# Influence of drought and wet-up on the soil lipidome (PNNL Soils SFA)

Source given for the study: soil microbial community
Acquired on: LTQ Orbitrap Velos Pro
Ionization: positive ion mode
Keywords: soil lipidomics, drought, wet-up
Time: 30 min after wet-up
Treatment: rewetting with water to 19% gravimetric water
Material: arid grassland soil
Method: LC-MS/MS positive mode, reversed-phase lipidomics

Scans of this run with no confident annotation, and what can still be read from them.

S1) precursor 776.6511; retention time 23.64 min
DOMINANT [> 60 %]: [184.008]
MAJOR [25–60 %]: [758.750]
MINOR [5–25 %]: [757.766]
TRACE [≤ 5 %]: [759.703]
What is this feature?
Best ion formula, uncertain: C44H91NO7P+. A better scan would help confirm this.

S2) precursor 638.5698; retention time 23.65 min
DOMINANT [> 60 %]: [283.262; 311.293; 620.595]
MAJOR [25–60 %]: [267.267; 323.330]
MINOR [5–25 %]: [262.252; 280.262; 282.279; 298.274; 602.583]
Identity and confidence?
Best ion formula, uncertain: C39H76NO5+.
Fragment ions: 262.252 = C18H32N+; 267.267 = C18H35O+; 280.262 = C18H34NO+; 282.279 = C18H36NO+; 283.262 = C18H35O2+; 298.274 = C18H36NO2+; 311.293 = C20H39O2+; 323.330 = C22H43O+

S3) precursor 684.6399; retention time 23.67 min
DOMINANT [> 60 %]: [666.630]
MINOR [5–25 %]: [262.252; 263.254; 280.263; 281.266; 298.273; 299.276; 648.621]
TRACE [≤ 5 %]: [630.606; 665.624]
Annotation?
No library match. No formula scored well. Mass differences fit H2O to 666.630, 2 H2O to 648.621.

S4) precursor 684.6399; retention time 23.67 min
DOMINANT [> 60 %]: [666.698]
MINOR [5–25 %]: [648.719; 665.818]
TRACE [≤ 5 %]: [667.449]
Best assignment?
Reads as inorganic or metal-containing ion.

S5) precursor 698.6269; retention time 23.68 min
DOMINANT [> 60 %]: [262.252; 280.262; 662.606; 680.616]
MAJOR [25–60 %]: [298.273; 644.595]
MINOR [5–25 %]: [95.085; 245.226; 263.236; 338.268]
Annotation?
Likely formula C42H83NO6 ([M+H]+, ion C42H84NO6+). Likely class: Sphingolipids.
Fragment ions: 95.085 = C7H11+; 245.226 = C18H29+; 262.252 = C18H32N+; 263.236 = C18H31O+; 280.262 = C18H34NO+; 298.273 = C18H36NO2+; 338.268 = C20H36NO3+; 644.595 = C42H78NO3+ loss of 3 H2O; 662.606 = C42H80NO4+ loss of 2 H2O; 680.616 = C42H82NO5+ loss of H2O

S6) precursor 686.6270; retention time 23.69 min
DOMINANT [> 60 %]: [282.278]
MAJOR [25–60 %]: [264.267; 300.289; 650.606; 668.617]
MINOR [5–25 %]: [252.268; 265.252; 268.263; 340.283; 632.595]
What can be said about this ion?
A weak lead: Cer 41:0;O5, C41H83NO6, [M+H]+.
Fragment ions: 252.268 = C17H34N+; 264.267 = C18H34N+; 265.252 = C18H33O+; 268.263 = C17H34NO+; 282.278 = C18H36NO+; 300.289 = C18H38NO2+; 340.283 = C20H38NO3+; 632.595 = C41H78NO3+ loss of 3 H2O; 650.606 = C41H80NO4+ loss of 2 H2O; 668.617 = C41H82NO5+ loss of H2O

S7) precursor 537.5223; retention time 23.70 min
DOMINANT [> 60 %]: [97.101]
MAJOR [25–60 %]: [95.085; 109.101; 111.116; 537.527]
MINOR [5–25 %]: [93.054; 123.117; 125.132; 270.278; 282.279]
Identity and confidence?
Likely formula C35H68O3 ([M+H]+, ion C35H69O3+).
Fragment ions: 93.054 = C3H9O3+; 95.085 = C7H11+; 97.101 = C7H13+; 109.101 = C8H13+; 111.116 = C8H15+; 123.117 = C9H15+; 125.132 = C9H17+; 537.527 = C35H69O3+ (precursor)

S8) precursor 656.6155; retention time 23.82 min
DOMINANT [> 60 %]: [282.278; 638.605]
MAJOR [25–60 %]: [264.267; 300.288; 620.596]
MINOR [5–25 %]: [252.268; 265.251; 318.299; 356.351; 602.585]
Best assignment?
A weak lead: Cer 40:0;O4, C40H81NO5, [M+H]+.
Fragment ions: 252.268 = C17H34N+; 264.267 = C18H34N+; 265.251 = C18H33O+; 282.278 = C18H36NO+; 300.288 = C18H38NO2+; 318.299 = C18H40NO3+; 356.351 = C22H46NO2+; 602.585 = C40H76NO2+ loss of 3 H2O; 620.596 = C40H78NO3+ loss of 2 H2O; 638.605 = C40H80NO4+ loss of H2O

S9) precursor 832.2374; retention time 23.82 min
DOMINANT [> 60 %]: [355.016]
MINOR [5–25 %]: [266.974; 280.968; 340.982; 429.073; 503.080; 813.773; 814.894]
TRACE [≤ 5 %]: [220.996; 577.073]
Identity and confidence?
Reads as siloxane background ion. A better scan would help confirm this.

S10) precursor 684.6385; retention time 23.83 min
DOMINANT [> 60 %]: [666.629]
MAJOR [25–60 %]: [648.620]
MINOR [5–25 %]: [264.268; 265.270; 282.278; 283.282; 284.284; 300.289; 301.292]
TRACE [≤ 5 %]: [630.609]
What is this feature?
The ion is C42H84NO5+. The selected precursor is its M+2 isotope peak.

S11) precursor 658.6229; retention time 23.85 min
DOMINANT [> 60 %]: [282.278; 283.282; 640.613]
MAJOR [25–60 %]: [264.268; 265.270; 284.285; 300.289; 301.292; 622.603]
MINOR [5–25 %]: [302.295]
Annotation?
Best ion formula, uncertain: C40H82NO5+. The selected precursor is its M+2 isotope peak.

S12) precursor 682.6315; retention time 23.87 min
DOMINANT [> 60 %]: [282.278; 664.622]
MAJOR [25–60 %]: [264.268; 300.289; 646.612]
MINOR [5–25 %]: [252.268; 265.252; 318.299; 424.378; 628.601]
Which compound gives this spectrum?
A weak lead: Cer 42:1;O4, C42H83NO5, [M+H]+.
Fragment ions: 252.268 = C17H34N+; 264.268 = C18H34N+; 265.252 = C18H33O+; 282.278 = C18H36NO+; 300.289 = C18H38NO2+; 318.299 = C18H40NO3+; 424.378 = C26H50NO3+; 628.601 = C42H78NO2+ loss of 3 H2O; 646.612 = C42H80NO3+ loss of 2 H2O; 664.622 = C42H82NO4+ loss of H2O

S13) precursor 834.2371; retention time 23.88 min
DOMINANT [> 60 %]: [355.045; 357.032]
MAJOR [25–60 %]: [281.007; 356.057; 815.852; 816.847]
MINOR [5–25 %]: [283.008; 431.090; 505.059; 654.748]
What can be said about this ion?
Reads as siloxane background ion. A better scan would help confirm this.

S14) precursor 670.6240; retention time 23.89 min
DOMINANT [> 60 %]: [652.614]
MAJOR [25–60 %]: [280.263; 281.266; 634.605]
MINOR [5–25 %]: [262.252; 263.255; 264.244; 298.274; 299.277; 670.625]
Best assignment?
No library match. Formula candidates: C41H85NO3P+ (score 0.16, explains 56%). Mass differences fit H2O to 652.614, 2 H2O to 634.605.

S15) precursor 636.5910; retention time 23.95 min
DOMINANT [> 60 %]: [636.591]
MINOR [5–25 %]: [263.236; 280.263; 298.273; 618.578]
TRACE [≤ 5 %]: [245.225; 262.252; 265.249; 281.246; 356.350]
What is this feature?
Probably Cer 40:2;O3, C40H77NO4, as [M+H]+.
Fragment ions: 245.225 = C18H29+; 262.252 = C18H32N+; 263.236 = C18H31O+; 280.263 = C18H34NO+; 281.246 = C18H33O2+; 298.273 = C18H36NO2+; 356.350 = C22H46NO2+; 618.578 = C40H76NO3+ loss of H2O; 636.591 = C40H78NO4+ (precursor)
